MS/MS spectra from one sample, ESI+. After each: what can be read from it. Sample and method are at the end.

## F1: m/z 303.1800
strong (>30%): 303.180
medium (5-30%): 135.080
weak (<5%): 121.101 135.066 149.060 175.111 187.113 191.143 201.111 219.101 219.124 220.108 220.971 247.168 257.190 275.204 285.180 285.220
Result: By mass alone: 135.066 C6H7N4+, 121.101 C9H13+. No formula scored well. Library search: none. Eluted at 17.0 min.

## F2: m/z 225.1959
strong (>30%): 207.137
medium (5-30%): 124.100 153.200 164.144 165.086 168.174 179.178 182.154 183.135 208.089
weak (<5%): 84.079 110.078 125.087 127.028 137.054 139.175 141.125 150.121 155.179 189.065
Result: Ion formula C13H25N2O+; adduct and structure open. A better scan would help confirm this. Much of the strong signal is not assigned to this ion. Eluted at 17.2 min.

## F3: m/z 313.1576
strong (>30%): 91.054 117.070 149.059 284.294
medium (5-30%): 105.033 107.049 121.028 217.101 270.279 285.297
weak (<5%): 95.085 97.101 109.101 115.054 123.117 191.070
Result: Ion formula probably C23H21O+. The call may need more than this one scan. Much of the strong signal is not assigned to this ion. Eluted at 17.5 min.

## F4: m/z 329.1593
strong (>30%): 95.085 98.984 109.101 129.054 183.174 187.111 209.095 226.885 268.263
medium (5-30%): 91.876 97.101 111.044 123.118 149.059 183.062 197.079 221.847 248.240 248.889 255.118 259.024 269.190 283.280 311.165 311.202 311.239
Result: By mass alone: 109.101 C8H13+, 97.101 C7H13+, 95.085 C7H11+. No formula scored well. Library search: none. Eluted at 17.7 min.

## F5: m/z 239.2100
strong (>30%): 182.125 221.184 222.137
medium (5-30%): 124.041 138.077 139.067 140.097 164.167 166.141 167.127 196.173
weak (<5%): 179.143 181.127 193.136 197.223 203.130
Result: Ion formula C14H27N2O+; adduct and structure open. A better scan would help confirm this. Much of the strong signal is not assigned to this ion. Eluted at 17.7 min.

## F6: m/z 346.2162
strong (>30%): 91.054 [C7H7+] 129.070 [C10H9+] 131.085 [C10H11+] 207.116 [C16H15+]
medium (5-30%): 105.070 [C8H9+] 108.044 117.070 [C9H9+] 167.085 [C13H11+] 181.101 [C14H13+] 193.101 [C15H13+] 219.117 [C17H15+] 233.132 [C18H17+]
weak (<5%): 109.101 120.058 143.085 [C11H11+] 149.059 267.723
Result: Ion formula probably C24H28NO+. Eluted at 17.7 min.

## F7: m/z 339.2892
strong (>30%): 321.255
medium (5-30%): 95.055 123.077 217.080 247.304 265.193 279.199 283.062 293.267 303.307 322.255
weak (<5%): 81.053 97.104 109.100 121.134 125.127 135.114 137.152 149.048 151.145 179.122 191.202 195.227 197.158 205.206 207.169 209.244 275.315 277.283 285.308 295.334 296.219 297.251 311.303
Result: Ion formula C21H39O3+; adduct and structure open. A better scan would help confirm this. Much of the strong signal is not assigned to this ion. Eluted at 17.8 min.

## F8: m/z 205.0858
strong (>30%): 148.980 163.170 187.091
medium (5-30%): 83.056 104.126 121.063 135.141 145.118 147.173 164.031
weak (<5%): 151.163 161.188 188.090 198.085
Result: Ion formula probably C12H13O3+. A better scan would help confirm this. Much of the strong signal is not assigned to this ion. Eluted at 18.0 min.

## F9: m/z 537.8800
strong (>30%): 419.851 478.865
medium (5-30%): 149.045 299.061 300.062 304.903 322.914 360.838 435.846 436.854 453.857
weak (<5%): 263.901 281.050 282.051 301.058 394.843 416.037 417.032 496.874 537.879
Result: Likely inorganic or metal-containing ion. Eluted at 18.0 min.

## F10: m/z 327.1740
strong (>30%): 98.984 105.033 [C7H5O+] 129.069 [C10H9+] 207.116 [C16H15+] 225.146
medium (5-30%): 91.054 [C7H7+] 95.086 [C7H11+] 105.070 [C8H9+] 106.885 128.952 133.086 164.920 169.133 174.991 205.100 [C16H13+] 233.037 267.193 284.297 285.295
weak (<5%): 109.102 [C8H13+] 111.044 119.085 [C9H11+] 123.913 127.113 135.023 135.079 [C9H11O+] 153.070 175.968 179.081 183.098 231.116 231.829
Result: Ion formula probably C24H23O+. Eluted at 18.1 min.
Structure candidates for C24H22O [M+H]+, most likely first: O=C(CC(CC=Cc1ccccc1)c1ccccc1)c1ccccc1 (in silico), p=0.15; something else, p=0.85

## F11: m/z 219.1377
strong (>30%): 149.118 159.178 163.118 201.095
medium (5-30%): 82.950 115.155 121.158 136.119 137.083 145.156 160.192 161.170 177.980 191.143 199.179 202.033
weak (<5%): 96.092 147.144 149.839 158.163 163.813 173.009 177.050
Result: Ion formula C14H19O2+; adduct and structure open. A better scan would help confirm this. Much of the strong signal is not assigned to this ion. Eluted at 18.2 min.

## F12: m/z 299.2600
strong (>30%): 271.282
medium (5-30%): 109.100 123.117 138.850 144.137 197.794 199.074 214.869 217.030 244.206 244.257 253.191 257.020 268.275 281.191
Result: By mass alone: 123.117 C9H15+. No formula scored well. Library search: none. Eluted at 18.2 min.

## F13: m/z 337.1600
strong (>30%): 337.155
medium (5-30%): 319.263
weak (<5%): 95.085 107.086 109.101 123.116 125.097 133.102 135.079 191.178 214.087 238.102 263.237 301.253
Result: By mass alone: 123.116 C9H15+, 109.101 C8H13+, 107.086 C8H11+, 95.085 C7H11+. No formula scored well. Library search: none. Eluted at 18.4 min.

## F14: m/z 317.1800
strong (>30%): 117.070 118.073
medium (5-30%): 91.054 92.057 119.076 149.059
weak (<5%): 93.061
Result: By mass alone: 117.070 C9H9+, 91.054 C7H7+. Possible markers: 91.054 (benzyl or tropylium). No formula scored well. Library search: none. Eluted at 18.5 min.

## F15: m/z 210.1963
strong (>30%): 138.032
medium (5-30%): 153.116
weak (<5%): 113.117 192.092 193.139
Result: Ion formula C12H24N3+; adduct and structure open. A better scan would help confirm this. Much of the strong signal is not assigned to this ion. Eluted at 18.5 min.

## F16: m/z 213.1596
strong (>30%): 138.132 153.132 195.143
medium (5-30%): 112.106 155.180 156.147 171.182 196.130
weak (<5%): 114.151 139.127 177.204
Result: Ion formula probably C11H21N2O2+. Much of the strong signal is not assigned to this ion. Eluted at 18.6 min.

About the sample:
Organism: Homo sapiens
MS platform: LTQ Orbitrap Velos
This injection: material: primary human airway epithelial cells; treatment: mock infection; method: lipidomics, positive mode, LTQ Orbitrap Velos, HSS T3 column; time: 36 h; extract: MPLEx chloroform/methanol, organic phase
Dataset: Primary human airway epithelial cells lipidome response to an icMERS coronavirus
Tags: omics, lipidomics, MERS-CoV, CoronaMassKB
